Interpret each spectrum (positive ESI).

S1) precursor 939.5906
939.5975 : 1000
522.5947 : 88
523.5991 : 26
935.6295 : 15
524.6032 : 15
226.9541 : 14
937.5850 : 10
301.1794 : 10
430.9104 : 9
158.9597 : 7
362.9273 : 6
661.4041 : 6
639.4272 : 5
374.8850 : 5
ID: Best ion formula, uncertain: C56H84NaO10+. This ion alone may not settle the call. RT = 10.6 min

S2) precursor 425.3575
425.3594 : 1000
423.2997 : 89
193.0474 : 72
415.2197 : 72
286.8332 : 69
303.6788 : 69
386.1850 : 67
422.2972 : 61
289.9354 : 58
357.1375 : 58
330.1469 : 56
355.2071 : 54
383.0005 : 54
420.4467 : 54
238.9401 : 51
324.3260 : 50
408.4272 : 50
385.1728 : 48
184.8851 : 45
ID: Best ion formula, uncertain: C24H50NaO4+. This ion alone may not settle the call. RT = 10.3 min

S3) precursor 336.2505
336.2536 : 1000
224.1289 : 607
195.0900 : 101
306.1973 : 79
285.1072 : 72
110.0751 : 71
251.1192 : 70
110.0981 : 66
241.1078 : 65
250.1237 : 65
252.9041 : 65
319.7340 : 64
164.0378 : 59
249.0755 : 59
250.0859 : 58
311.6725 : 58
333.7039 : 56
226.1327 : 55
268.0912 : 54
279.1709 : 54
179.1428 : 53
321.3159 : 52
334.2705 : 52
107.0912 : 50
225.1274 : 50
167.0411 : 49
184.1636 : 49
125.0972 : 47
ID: Composition C20H34NO3+; not identified further. A better scan would help confirm this. Estimated probability 0.92. RT = 7.7 min.
Fragment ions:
110.0981 C7H12N+
125.0972 C8H13O+
179.1428 C12H19O+
224.1289 C12H18NO3+
336.2536 C20H34NO3+ (precursor)

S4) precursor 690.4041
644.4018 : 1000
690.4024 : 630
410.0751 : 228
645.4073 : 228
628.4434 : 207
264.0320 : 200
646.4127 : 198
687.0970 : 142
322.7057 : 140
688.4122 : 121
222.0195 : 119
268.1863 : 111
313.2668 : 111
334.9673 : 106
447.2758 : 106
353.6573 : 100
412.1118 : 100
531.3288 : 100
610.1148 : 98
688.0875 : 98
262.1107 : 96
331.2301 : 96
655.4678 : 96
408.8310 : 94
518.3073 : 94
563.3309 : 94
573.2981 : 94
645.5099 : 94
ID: Best ion formula, uncertain: C36H56N3O10+. This ion alone may not settle the call. RT = 5.3 min

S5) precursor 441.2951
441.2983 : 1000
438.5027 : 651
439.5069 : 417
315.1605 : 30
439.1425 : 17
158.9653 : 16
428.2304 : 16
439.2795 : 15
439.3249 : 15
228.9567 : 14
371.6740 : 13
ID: Best ion formula, uncertain: C26H42NaO4+. Much of the strong signal is not assigned to this ion. RT = 10.4 min

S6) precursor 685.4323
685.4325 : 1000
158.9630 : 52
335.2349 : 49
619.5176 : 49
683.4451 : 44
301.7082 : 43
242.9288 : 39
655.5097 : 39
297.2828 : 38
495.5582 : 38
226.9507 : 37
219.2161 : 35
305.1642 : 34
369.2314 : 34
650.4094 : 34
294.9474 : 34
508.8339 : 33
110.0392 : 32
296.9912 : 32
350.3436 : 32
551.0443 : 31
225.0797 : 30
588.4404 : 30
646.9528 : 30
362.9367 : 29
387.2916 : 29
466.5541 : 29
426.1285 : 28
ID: Composition C42H63NaO4P+; not identified further. This ion alone may not settle the call. RT = 12.2 min

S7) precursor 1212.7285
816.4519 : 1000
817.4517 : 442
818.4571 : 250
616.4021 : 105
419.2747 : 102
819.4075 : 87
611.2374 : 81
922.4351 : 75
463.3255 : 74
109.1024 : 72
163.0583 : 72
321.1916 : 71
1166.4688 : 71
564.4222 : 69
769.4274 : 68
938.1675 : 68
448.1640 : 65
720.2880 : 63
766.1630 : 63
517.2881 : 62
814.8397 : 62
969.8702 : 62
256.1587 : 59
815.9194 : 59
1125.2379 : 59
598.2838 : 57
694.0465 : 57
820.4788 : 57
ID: Best ion formula, uncertain: C66H98N7O14+. This ion alone may not settle the call. Estimated probability 0.52. RT = 6.3 min.
Fragment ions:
109.1024 C8H13+
256.1587 C7H22N5O5+

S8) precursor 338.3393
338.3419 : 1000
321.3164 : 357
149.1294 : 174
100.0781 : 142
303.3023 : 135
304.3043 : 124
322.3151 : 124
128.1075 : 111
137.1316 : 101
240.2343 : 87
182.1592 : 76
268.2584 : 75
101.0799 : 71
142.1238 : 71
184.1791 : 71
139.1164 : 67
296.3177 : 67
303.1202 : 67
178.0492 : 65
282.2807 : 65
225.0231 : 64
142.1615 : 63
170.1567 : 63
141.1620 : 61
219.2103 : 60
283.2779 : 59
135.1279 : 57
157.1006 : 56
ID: Best ion formula, uncertain: C22H44NO+. RT = 10.0 min

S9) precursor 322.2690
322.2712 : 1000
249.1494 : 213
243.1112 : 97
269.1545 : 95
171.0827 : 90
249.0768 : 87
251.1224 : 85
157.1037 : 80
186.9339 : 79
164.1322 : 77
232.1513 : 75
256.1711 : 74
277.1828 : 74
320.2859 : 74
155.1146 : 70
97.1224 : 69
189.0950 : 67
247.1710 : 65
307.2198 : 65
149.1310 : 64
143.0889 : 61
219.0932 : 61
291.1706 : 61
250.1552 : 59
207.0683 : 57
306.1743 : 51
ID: Best ion formula, uncertain: C18H37NNaO2+. This ion alone may not settle the call. RT = 6.9 min

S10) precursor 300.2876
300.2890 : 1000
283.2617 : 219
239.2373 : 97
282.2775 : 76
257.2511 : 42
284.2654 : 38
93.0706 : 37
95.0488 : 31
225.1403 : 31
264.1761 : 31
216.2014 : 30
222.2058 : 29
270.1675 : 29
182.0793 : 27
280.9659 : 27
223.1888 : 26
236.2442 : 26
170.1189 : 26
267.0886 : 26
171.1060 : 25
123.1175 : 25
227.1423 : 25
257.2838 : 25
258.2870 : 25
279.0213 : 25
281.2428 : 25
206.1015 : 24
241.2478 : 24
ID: Composition C18H38NO2+; not identified further. RT = 7.0 min

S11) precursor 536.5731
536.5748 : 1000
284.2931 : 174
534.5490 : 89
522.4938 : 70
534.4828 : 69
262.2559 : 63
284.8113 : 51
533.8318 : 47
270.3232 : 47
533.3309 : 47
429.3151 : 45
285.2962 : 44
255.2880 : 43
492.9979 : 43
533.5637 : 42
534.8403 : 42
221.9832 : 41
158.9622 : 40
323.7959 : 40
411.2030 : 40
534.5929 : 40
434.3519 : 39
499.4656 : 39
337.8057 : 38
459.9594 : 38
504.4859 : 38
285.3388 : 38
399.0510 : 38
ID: Best ion formula, uncertain: C36H74NO+. This spectrum alone may not be enough to confirm it. RT = 11.5 min

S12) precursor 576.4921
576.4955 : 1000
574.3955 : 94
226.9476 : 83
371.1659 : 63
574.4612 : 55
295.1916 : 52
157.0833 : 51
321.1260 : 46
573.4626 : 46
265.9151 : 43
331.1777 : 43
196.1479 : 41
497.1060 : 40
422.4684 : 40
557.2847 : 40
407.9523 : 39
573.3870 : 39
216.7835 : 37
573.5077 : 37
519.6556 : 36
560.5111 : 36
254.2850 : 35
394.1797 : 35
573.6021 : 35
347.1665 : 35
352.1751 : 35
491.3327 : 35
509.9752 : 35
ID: Best ion formula, uncertain: C34H67NNaO4+. This ion alone may not settle the call. RT = 11.8 min

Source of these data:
Organism: Cyanobacteria
Instrument: maXis
Study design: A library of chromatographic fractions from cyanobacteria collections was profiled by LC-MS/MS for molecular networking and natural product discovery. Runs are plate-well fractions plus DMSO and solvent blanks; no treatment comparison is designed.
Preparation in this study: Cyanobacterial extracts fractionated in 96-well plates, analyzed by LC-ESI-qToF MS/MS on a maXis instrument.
Method: LC-ESI-qToF MS/MS, maXis
Title: Cyanobacteria
